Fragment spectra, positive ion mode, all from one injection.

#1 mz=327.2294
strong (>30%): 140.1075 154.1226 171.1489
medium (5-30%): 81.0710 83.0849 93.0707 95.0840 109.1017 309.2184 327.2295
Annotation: Ion formula probably C17H31N2O4+. (p = 0.77). Retention 2.6 min.
Peaks:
- 81.0710 = C6H9+
- 83.0849 = C6H11+
- 93.0707 = C7H9+
- 95.0840 = C7H11+
- 109.1017 = C8H13+
- 140.1075 = C8H14NO+
- 154.1226 = C9H16NO+
- 171.1489 = C9H19N2O+
- 309.2184 = C17H29N2O3+
- 327.2295 = precursor

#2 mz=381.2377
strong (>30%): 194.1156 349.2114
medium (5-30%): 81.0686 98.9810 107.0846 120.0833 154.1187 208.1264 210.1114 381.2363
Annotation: Losses from the precursor: CH4O to 349.2114. Retention 2.6 min.

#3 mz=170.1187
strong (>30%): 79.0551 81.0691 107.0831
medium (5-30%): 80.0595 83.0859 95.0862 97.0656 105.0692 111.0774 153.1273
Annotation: Ion formula probably C9H16NO2+. (p = 0.87). Retention 2.6 min.
Peaks:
- 79.0551 = C6H7+
- 81.0691 = C6H9+
- 83.0859 = C6H11+
- 95.0862 = C7H11+
- 97.0656 = C6H9O+
- 105.0692 = C8H9+

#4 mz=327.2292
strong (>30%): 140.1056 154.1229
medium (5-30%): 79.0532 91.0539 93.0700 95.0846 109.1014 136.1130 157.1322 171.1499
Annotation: Ion formula probably C17H31N2O4+. (p = 0.77). Retention 2.6 min.
Peaks:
- 79.0532 = C6H7+
- 91.0539 = C7H7+
- 93.0700 = C7H9+
- 95.0846 = C7H11+
- 109.1014 = C8H13+
- 136.1130 = C9H14N+
- 140.1056 = C8H14NO+
- 154.1229 = C9H16NO+
- 157.1322 = C8H17N2O+
- 171.1499 = C9H19N2O+

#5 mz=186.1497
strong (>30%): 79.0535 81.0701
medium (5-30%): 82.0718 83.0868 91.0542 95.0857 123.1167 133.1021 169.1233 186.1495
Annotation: Composition C10H20NO2+; not identified further. A better scan would help confirm this. (p = 0.98). Retention 2.6 min.
Candidates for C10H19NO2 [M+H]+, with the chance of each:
- Atagabalin, CC1CC(CN)(CC(=O)O)CC1C (23%)
- not listed (77%)
Peaks:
- 79.0535 = C6H7+
- 81.0701 = C6H9+
- 83.0868 = C6H11+
- 91.0542 = C7H7+
- 95.0857 = C7H11+
- 123.1167 = C9H15+
- 133.1021 = C10H13+
- 169.1233 = C10H17O2+
- 186.1495 = precursor

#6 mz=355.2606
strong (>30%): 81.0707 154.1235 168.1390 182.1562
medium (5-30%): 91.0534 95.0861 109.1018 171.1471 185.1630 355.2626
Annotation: Composition C19H35N2O4+; not identified further. A better scan would help confirm this. (p = 0.97). Retention 2.7 min.
Peaks:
- 81.0707 = C6H9+
- 91.0534 = C7H7+
- 95.0861 = C7H11+
- 109.1018 = C8H13+
- 154.1235 = C9H16NO+
- 168.1390 = C10H18NO+
- 182.1562 = C11H20NO+
- 185.1630 = C10H21N2O+
- 355.2626 = precursor

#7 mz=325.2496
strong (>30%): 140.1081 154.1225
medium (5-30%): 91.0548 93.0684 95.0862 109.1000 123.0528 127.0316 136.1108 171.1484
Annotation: Ion formula probably C18H33N2O3+. A better scan would help confirm this. (p = 0.73). Retention 2.7 min.
Peaks:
- 91.0548 = C7H7+
- 93.0684 = C7H9+
- 95.0862 = C7H11+
- 109.1000 = C8H13+
- 136.1108 = C9H14N+
- 140.1081 = C8H14NO+
- 154.1225 = C9H16NO+
- 171.1484 = C9H19N2O+

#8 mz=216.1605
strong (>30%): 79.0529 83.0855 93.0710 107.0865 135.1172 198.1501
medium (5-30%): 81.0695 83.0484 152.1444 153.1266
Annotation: C11H22NO3+; most likely C11H21NO3 as [M+H]+. No structure assigned. A better scan would help confirm this. (p = 0.93). Retention 2.7 min.
Candidates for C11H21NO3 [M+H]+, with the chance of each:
- 11-amino-11-oxoundecanoic acid, NC(=O)CCCCCCCCCC(=O)O (in silico) (17%)
- 11-amino-2-oxoundecanoic acid, NCCCCCCCCCC(=O)C(=O)O (3%)
- not listed (80%)
Peaks:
- 79.0529 = C6H7+
- 81.0695 = C6H9+
- 83.0484 = C5H7O+
- 83.0855 = C6H11+
- 93.0710 = C7H9+
- 107.0865 = C8H11+
- 135.1172 = C10H15+
- 152.1444 = C10H18N+
- 153.1266 = C10H17O+
- 198.1501 = C11H20NO2+

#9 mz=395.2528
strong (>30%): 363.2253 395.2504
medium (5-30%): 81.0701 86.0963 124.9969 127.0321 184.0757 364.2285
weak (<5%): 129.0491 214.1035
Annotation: Ion formula probably C19H36N2NaO5+. A better scan would help confirm this. (p = 0.89). Retention 2.7 min.
Peaks:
- 81.0701 = C6H9+
- 86.0963 = C5H12N+
- 184.0757 = C12H10NO+
- 214.1035 = C8H17NNaO4+
- 363.2253 = C18H32N2NaO4+
- 395.2504 = precursor

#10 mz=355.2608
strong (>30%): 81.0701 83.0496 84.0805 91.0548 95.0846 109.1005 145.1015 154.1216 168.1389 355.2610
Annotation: Composition C19H35N2O4+; not identified further. A better scan would help confirm this. (p = 0.97). Retention 2.7 min.
Peaks:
- 81.0701 = C6H9+
- 83.0496 = C5H7O+
- 84.0805 = C5H10N+
- 91.0548 = C7H7+
- 95.0846 = C7H11+
- 109.1005 = C8H13+
- 145.1015 = C11H13+
- 154.1216 = C9H16NO+
- 168.1389 = C10H18NO+
- 355.2610 = precursor

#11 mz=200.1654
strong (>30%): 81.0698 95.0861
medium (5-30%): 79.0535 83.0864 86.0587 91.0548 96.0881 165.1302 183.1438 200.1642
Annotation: Ion formula probably C11H22NO2+. (p = 0.82). Retention 2.7 min.
Peaks:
- 79.0535 = C6H7+
- 81.0698 = C6H9+
- 83.0864 = C6H11+
- 86.0587 = C4H8NO+
- 91.0548 = C7H7+
- 95.0861 = C7H11+
- 200.1642 = precursor

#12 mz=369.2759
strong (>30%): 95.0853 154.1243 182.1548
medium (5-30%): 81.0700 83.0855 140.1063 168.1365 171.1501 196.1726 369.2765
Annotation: Ion formula probably C20H37N2O4+. A better scan would help confirm this. (p = 0.69). Retention 2.7 min.
Candidates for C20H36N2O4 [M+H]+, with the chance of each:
- NCC1(CC(=O)OCCOC(=O)CC2(CN)CCCCC2)CCCCC1 (24%)
- not listed (76%)
Peaks:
- 81.0700 = C6H9+
- 83.0855 = C6H11+
- 95.0853 = C7H11+
- 140.1063 = C8H14NO+
- 154.1243 = C9H16NO+
- 168.1365 = C10H18NO+
- 171.1501 = C9H19N2O+
- 182.1548 = C11H20NO+

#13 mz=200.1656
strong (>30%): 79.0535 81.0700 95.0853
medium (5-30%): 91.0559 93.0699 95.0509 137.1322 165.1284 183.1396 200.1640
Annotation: Ion formula probably C11H22NO2+. (p = 0.82). Retention 2.8 min.
Peaks:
- 79.0535 = C6H7+
- 81.0700 = C6H9+
- 91.0559 = C7H7+
- 93.0699 = C7H9+
- 95.0509 = C6H7O+
- 95.0853 = C7H11+
- 137.1322 = C10H17+
- 165.1284 = C11H17O+
- 183.1396 = C11H19O2+
- 200.1640 = precursor

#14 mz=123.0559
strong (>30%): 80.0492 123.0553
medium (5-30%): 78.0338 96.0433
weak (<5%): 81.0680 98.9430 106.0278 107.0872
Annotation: [M+H]+ of C6H6N2O, probably Nicotinamide, NC(=O)c1cccnc1. Class: Pyridines and derivatives. (p = 0.89). Retention 2.8 min.
Candidates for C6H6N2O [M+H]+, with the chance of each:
- Nicotinamide, NC(=O)c1cccnc1 (89%)
- not listed (11%)
Peaks:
- 78.0338 = C5H4N+
- 80.0492 = C5H6N+
- 96.0433 = C5H6NO+
- 123.0553 = precursor

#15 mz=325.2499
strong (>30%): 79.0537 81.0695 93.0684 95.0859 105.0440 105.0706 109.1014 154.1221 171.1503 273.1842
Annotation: Ion formula probably C18H33N2O3+. (p = 0.77). Retention 2.8 min.
Peaks:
- 79.0537 = C6H7+
- 81.0695 = C6H9+
- 93.0684 = C7H9+
- 95.0859 = C7H11+
- 105.0440 = C6H5N2+
- 105.0706 = C8H9+
- 109.1014 = C8H13+
- 154.1221 = C9H16NO+
- 171.1503 = C9H19N2O+

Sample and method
Instrument: maXis
Study design: Mice were infected with Leishmania major in the footpad, and infected and uninfected footpad tissue was collected to profile host metabolite changes in cutaneous leishmaniasis. Tissue was extracted with aqueous and organic solvents and analysed by untargeted LC-MS/MS.
Sample metadata: run type: pooled QC; method: aqueous extract
Dataset: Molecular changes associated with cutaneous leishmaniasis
